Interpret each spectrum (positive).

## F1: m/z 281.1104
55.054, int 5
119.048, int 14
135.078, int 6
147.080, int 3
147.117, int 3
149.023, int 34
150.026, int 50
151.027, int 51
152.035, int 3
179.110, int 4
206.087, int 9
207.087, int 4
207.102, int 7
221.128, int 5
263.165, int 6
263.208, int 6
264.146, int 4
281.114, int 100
Low-mass fragments fit 55.054 C4H7+. It comes off at 0.5 min.

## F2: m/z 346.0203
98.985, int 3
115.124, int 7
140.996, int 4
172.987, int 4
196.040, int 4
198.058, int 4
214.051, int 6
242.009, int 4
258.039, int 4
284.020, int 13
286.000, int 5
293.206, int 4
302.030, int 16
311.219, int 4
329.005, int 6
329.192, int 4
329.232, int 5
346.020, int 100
Reads as metal adduct ion. It comes off at 0.5 min.

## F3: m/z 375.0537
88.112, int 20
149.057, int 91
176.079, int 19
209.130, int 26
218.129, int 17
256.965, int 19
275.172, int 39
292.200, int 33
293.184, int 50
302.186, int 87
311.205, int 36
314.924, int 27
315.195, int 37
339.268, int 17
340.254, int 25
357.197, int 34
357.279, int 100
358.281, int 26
Low-mass fragments fit 88.112 C5H14N+. It comes off at 0.6 min.

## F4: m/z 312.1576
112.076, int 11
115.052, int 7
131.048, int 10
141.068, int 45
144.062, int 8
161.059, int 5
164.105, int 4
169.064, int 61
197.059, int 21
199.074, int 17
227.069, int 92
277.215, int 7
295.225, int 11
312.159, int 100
Likely Piperettine, O=C(C=CC=CC=Cc1ccc2c(c1)OCO2)N1CCCCC1 (C19H21NO3, [M+H]+). Class: Benzodioxoles. It comes off at 0.8 min.
Peaks:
- 112.076 C6H10NO+ (piece *C(=O)N1CCCCC1)
- 131.048 C9H7O+
- 141.068 C11H9+
- 161.059 C10H9O2+
- 169.064 C12H9O+
- 197.059 C13H9O2+
- 199.074 C13H11O2+ (piece *C=CC=CC=Cc1ccc2c(c1)OCO2)
- 227.069 C14H11O3+ (piece *C(=O)C=CC=CC=Cc1ccc2c(c1)OCO2)
- 312.159 C19H22NO3+ (precursor)
Structure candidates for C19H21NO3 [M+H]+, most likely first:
- 71% Piperettine, O=C(C=CC=CC=Cc1ccc2c(c1)OCO2)N1CCCCC1
- 29% not listed

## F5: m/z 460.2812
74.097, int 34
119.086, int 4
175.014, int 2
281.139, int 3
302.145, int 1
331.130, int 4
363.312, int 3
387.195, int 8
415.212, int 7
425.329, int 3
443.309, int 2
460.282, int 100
Low-mass fragments fit 119.086 C9H11+, 74.097 C4H12N+. It comes off at 0.8 min.

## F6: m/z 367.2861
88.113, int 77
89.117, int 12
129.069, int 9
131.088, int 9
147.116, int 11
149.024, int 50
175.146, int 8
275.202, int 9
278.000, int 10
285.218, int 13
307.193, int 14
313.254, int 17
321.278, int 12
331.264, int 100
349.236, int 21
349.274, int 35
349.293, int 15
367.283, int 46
Ion formula probably C22H39O4+. It comes off at 0.8 min.

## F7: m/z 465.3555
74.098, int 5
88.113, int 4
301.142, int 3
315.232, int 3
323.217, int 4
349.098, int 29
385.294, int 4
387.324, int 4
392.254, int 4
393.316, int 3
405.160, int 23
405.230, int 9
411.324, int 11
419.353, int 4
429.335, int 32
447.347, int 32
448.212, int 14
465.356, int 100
Low-mass fragments fit 88.113 C5H14N+, 74.098 C4H12N+. It comes off at 0.9 min.

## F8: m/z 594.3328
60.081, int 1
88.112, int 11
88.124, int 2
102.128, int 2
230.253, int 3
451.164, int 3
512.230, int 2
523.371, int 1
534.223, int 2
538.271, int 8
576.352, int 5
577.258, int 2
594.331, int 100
Low-mass fragments fit 102.128 C6H16N+, 88.112 C5H14N+. It comes off at 0.9 min.

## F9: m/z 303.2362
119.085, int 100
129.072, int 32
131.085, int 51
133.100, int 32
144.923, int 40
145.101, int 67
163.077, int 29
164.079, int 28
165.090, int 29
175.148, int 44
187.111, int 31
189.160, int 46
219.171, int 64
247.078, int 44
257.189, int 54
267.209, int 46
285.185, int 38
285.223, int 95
Mass differences fit H2O to 285.223. It comes off at 0.9 min.

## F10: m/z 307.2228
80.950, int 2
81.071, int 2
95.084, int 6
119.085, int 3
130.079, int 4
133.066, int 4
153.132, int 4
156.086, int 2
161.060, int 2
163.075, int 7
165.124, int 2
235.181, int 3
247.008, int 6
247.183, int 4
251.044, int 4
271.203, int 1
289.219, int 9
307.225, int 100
Low-mass fragments fit 119.085 C9H11+, 81.071 C6H9+. It comes off at 0.9 min.

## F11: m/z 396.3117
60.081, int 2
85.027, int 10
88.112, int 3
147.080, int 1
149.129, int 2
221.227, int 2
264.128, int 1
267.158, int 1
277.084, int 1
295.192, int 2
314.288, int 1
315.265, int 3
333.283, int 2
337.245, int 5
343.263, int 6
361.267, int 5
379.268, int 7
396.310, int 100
Ion formula probably C23H42NO4+. It comes off at 1.0 min.
Peaks:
- 60.081 C3H10N+
- 85.027 C4H5O2+
- 88.112 C5H14N+
- 147.080 C10H11O+
- 221.227 C16H29+
- 267.158 C15H23O4+
- 295.192 C17H27O4+
- 315.265 C22H35O+ loss of CH7NO3
- 343.263 C23H35O2+ loss of 2 H2O + NH3
- 396.310 C23H42NO4+ (precursor)

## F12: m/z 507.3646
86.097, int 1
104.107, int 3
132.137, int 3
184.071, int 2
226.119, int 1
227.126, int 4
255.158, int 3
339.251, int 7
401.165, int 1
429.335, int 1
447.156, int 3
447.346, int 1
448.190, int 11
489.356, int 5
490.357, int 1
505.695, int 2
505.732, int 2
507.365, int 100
Low-mass fragments fit 132.137 C7H18NO+, 104.107 C5H14NO+, 86.097 C5H12N+. Often a marker: 104.107 (choline); isomers are possible. It comes off at 1.0 min.

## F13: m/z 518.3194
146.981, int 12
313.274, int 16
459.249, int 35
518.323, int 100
Tentatively the lipid LPC 16:0 (C24H50NO7P, [M+Na]+). It comes off at 1.4 min.
Peaks:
- 146.981 C2H5NaO4P+
- 313.274 C19H37O3+
- 459.249 C21H41NaO7P+ loss of C3H9N
- 518.323 C24H50NNaO7P+ (precursor)

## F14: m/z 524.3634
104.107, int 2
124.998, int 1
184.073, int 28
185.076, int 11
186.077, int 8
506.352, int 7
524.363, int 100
Ion formula probably C26H53NO7P+. The selected precursor is its M+2 isotope peak. It comes off at 1.7 min.

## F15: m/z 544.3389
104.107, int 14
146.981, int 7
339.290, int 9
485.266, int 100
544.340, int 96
Likely the lipid LPC 20:4 (C28H50NO7P, [M+H]+). It comes off at 1.9 min.
Peaks:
- 104.107 C5H14NO+
- 339.290 C21H39O3+
- 485.266 C25H42O7P+ loss of C3H9N
- 544.340 C28H51NO7P+ (precursor)

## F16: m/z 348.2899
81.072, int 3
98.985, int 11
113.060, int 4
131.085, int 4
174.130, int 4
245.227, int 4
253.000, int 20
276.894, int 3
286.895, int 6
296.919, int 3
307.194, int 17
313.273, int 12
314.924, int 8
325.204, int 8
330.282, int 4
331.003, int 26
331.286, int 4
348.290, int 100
Ion formula probably C22H38NO2+. It comes off at 2.0 min.

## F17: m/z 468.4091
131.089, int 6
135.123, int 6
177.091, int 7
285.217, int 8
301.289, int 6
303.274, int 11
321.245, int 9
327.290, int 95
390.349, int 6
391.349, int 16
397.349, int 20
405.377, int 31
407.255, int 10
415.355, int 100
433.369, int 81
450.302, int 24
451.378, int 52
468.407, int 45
Tentative formulas, best first: C28H54NO4+ 0.55. The first would be C28H53NO4 as [M+H]+. Assuming C28H54NO4+: fragment formulas: 451.378 C28H51O4+, 433.369 C28H49O3+, 415.355 C28H47O2+, 397.349 C28H45O+, 327.290 C20H39O3+, 177.091 C11H13O2+. Mass differences fit NH3 to 451.378, H2O + NH3 to 433.369. It comes off at 2.1 min.

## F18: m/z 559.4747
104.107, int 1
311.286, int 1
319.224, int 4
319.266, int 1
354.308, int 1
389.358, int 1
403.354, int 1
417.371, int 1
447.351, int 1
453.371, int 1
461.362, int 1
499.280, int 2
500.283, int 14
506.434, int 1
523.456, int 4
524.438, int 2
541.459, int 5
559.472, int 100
Ion formula probably C36H63O4+. This scan alone may not settle the call. It comes off at 2.2 min.

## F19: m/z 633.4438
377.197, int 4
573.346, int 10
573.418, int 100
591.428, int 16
Mass differences fit C2H2O to 591.428, C2H4O2 to 573.418. It comes off at 2.2 min.

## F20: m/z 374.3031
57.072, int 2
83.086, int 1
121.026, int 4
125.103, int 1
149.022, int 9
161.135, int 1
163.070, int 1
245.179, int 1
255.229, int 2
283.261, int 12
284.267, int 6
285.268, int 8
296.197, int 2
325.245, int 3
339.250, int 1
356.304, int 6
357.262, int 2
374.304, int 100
Ion formula probably C22H41NNaO2+. Another ion of the same compound would help confirm this. It comes off at 2.2 min.

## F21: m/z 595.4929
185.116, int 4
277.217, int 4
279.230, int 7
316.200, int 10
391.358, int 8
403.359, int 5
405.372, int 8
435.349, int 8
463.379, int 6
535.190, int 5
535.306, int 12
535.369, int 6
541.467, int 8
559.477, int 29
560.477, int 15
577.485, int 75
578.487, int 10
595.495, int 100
C36H67O6+; most likely C36H66O6 as [M+H]+. No structure assigned. It comes off at 2.2 min.
Peaks:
- 185.116 C10H17O3+
- 277.217 C18H29O2+
- 279.230 C18H31O2+
- 391.358 C26H47O2+
- 403.359 C27H47O2+
- 405.372 C27H49O2+
- 435.349 C27H47O4+
- 463.379 C29H51O4+
- 577.485 C36H65O5+ loss of H2O
- 595.495 C36H67O6+ (precursor)

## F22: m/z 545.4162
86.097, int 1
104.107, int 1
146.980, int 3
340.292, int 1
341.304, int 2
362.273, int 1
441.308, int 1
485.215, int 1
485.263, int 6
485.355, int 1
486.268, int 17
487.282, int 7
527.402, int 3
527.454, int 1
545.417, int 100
Mass differences fit H2O to 527.402. Low-mass fragments fit 104.107 C5H14NO+, 86.097 C5H12N+. It comes off at 2.2 min.

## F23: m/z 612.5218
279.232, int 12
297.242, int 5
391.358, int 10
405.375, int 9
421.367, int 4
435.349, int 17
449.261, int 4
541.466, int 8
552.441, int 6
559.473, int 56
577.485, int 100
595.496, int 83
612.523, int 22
C36H70NO6+; most likely C36H66O6 as [M+NH4]+. No structure assigned. It comes off at 2.2 min.
Peaks:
- 279.232 C18H31O2+
- 297.242 C18H33O3+
- 391.358 C26H47O2+
- 405.375 C27H49O2+
- 421.367 C27H49O3+
- 559.473 C36H63O4+ loss of 2 H2O + NH3
- 577.485 C36H65O5+ loss of H2O + NH3
- 595.496 C36H67O6+ loss of NH3
- 612.523 C36H70NO6+ (precursor)

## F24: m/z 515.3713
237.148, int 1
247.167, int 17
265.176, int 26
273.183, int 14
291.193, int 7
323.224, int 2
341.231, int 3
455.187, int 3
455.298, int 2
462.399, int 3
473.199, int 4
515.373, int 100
Tentative formulas, best first: C27H51N2O7+ 0.21. It comes off at 2.3 min.

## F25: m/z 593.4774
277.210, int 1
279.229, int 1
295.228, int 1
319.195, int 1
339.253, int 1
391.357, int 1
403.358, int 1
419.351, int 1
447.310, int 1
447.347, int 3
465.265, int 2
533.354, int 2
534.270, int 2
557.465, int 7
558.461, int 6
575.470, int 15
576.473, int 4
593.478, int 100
Ion formula probably C36H65O6+. This scan alone may not settle the call. It comes off at 2.3 min.
Peaks:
- 279.229 C18H31O2+
- 295.228 C18H31O3+
- 339.253 C20H35O4+
- 391.357 C26H47O2+
- 403.358 C27H47O2+
- 419.351 C27H47O3+
- 447.347 C28H47O4+
- 575.470 C36H63O5+ loss of H2O
- 593.478 C36H65O6+ (precursor)

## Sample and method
Method: QTOF positive mode
Run type: pooled QC
Data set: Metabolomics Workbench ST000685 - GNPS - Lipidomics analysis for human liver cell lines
Tags: Metabolomics Workbench, ST000685, MS analysis
MassIVE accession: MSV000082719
